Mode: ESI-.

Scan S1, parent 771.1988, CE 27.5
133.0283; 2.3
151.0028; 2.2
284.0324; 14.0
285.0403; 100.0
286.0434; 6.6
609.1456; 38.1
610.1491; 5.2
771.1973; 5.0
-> [M-H]- of C33H40O21; a weak lead is O=c1c(OC2OC(CO)C(OC3OC(CO)C(O)C(O)C3O)C(O)C2O)c(-c2ccc(O)cc2)oc2cc(OC3OC(CO)C(O)C(O)C3O)cc(O)c12 or something close to it. Likely class: Flavonoids.
Structure candidates for C33H40O21 [M-H]-, most likely first: Kaempferol 3-sophoroside-7-glucoside, O=c1c(OC2OC(CO)C(O)C(O)C2OC2OC(CO)C(O)C(O)C2O)c(-c2ccc(O)cc2)oc2cc(OC3OC(CO)C(O)C(O)C3O)cc(O)c12: 0.20; O=c1c(OC2OC(CO)C(OC3OC(CO)C(O)C(O)C3O)C(O)C2O)c(-c2ccc(O)cc2)oc2cc(OC3OC(CO)C(O)C(O)C3O)cc(O)c12: 0.11; Kaempferol 3,7,4'-O-triglucoside, O=c1c(OC2OC(CO)C(O)C(O)C2O)c(-c2ccc(OC3OC(CO)C(O)C(O)C3O)cc2)oc2cc(OC3OC(CO)C(O)C(O)C3O)cc(O)c12: 0.05; Kaempferol 3-gentiobioside-7-glucoside, O=c1c(OC2OC(COC3OC(CO)C(O)C(O)C3O)C(O)C(O)C2O)c(-c2ccc(O)cc2)oc2cc(OC3OC(CO)C(O)C(O)C3O)cc(O)c12: 0.04; not listed: 0.60
Peak assignments: 284.0324 C15H8O6-•; 285.0403 C15H9O6-; 771.1973 precursor

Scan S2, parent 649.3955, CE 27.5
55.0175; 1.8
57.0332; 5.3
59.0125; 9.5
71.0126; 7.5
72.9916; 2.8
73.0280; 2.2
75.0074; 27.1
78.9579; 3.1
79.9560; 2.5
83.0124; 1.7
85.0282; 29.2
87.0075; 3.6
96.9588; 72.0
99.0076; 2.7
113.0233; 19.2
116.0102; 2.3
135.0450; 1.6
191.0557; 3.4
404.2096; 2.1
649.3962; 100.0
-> Ion C36H57O10-, likely [M-H]- of C36H58O10; structure open.

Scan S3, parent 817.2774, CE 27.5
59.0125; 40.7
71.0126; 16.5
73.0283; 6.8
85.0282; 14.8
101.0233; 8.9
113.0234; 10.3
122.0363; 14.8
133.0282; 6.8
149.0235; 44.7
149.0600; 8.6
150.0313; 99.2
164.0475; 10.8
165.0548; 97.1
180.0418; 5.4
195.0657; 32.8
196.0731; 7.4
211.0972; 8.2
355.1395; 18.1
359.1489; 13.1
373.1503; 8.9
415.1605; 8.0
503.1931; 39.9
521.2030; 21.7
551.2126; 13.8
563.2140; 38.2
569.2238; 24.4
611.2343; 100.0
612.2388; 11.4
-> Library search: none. Formula: undetermined. Small ions: 150.0313 C6H4N3O2-, 122.0363 C5H4N3O-.

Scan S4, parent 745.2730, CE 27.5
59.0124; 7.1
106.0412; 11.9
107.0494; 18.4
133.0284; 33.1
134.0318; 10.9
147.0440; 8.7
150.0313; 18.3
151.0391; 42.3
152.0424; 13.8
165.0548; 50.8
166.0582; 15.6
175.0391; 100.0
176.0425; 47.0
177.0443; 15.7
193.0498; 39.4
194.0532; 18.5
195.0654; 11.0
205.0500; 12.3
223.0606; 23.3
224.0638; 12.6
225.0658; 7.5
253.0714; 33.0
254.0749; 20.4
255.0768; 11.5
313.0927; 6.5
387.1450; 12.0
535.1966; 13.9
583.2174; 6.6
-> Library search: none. Formula: undetermined. Small ions: 150.0313 C6H4N3O2-, 106.0412 C5H4N3-.

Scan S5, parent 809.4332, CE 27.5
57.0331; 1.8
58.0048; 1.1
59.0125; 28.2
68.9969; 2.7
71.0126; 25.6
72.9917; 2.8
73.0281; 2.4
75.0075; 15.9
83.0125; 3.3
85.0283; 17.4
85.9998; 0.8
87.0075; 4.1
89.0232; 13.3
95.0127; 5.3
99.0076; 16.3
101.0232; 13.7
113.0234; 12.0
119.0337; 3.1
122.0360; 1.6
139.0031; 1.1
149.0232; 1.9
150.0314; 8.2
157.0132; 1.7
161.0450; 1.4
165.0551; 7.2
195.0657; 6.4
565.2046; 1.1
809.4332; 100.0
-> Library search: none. Formula: undetermined. Small ions: 150.0314 C6H4N3O2-, 122.0360 C5H4N3O-.

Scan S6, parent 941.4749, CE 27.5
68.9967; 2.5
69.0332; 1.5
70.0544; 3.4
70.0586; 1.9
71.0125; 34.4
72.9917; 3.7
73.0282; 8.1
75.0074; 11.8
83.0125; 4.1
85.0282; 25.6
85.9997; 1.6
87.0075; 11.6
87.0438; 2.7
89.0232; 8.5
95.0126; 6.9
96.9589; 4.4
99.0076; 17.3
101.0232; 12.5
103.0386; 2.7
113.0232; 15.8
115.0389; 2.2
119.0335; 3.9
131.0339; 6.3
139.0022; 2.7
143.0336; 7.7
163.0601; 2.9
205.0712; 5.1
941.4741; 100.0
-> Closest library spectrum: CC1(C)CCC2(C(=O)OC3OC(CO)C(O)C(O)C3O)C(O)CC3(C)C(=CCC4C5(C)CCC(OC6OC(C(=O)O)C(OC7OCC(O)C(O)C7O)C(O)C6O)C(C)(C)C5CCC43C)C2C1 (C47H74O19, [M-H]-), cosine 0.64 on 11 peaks; too weak to name it. Formula: undetermined.

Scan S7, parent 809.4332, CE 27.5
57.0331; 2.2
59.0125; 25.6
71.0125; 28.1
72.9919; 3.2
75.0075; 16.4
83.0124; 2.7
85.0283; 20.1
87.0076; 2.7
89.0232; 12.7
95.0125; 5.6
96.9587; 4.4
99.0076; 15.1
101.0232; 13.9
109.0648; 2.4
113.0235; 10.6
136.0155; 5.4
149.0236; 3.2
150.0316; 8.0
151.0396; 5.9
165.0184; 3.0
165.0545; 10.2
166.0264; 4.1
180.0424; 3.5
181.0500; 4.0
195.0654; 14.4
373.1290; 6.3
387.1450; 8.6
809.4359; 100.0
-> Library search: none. Formula: undetermined. Small ions: 166.0264 C6H4N3O3-, 150.0316 C6H4N3O2-.

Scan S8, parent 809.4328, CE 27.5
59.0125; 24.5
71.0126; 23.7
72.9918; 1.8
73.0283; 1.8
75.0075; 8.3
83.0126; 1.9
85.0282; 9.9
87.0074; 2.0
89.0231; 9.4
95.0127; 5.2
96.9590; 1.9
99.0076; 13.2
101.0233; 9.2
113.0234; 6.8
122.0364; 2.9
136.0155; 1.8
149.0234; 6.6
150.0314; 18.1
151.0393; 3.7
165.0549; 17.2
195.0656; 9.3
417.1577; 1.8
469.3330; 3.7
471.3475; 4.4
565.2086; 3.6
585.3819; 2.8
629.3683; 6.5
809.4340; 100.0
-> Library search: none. Formula: undetermined. Small ions: 150.0314 C6H4N3O2-, 122.0364 C5H4N3O-.

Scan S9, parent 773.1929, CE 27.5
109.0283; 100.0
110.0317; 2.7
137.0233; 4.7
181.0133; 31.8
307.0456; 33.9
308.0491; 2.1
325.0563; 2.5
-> Best ion formula, uncertain: C34H33N10O8S2-.
Peak assignments: 109.0283 C4H3N3O-•

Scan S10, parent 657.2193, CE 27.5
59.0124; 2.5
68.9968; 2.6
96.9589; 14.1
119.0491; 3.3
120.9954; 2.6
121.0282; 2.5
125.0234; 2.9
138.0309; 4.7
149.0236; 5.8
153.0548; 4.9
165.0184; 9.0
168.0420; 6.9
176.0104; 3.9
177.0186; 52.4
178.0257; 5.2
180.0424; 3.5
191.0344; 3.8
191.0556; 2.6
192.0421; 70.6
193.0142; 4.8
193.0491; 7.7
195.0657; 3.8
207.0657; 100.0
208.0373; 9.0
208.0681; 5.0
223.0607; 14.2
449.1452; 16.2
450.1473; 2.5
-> Ion C33H37O14-, likely [M-H]- of C33H38O14; structure open.

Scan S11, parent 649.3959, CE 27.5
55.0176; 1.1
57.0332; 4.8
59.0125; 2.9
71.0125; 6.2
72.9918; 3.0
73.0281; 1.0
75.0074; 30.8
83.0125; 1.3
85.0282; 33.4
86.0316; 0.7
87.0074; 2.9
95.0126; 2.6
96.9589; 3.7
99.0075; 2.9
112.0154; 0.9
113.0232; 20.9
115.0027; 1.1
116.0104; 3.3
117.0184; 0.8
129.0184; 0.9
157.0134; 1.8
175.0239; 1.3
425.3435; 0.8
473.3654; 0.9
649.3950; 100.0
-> Ion C36H57O10-, likely [M-H]- of C36H58O10; structure open.

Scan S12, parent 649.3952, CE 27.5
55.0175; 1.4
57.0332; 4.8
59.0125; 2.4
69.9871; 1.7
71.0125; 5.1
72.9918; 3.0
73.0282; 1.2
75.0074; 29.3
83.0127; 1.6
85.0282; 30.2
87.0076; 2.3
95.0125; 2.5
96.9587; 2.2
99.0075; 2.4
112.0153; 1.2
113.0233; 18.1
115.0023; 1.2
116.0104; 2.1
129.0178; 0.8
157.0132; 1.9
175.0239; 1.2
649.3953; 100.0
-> Ion C36H57O10-, likely [M-H]- of C36H58O10; structure open.

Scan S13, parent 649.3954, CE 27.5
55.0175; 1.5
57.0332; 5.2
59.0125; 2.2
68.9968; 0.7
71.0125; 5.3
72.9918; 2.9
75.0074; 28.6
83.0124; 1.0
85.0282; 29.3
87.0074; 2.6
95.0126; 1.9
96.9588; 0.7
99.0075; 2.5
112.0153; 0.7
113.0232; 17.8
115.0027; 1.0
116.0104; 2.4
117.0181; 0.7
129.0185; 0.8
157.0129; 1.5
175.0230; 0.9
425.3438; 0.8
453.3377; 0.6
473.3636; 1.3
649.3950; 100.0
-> Ion C36H57O10-, likely [M-H]- of C36H58O10; structure open.

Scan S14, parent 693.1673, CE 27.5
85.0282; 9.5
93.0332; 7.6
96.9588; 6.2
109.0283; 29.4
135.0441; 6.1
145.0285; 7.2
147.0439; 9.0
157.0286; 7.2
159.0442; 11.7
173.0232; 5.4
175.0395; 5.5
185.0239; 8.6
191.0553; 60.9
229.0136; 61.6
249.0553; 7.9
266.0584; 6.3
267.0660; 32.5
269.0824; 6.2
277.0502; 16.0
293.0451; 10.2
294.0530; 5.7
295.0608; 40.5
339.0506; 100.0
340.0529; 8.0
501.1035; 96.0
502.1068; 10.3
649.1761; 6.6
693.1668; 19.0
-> Ion C31H33O18-, likely [M-H]- of C31H34O18; structure open.

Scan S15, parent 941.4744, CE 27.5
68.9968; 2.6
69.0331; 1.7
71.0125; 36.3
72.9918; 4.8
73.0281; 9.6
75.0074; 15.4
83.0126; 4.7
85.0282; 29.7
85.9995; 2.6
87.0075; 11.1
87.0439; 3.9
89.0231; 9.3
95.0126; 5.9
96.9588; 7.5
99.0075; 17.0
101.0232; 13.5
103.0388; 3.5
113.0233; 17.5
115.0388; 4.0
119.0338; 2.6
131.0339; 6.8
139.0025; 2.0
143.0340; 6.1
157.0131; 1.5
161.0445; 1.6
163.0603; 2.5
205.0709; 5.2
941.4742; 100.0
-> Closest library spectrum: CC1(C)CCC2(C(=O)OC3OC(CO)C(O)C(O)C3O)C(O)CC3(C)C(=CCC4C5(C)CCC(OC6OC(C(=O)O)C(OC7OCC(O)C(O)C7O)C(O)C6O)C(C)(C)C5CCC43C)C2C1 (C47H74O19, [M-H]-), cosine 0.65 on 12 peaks; too weak to name it. Formula: undetermined.

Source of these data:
Species named by the depositors: Taraxacum mongolicum
Instrument: Q Exactive
Dataset: Reference metabolome of Taraxacum mongolicum, several tissues, redundant spectra removed
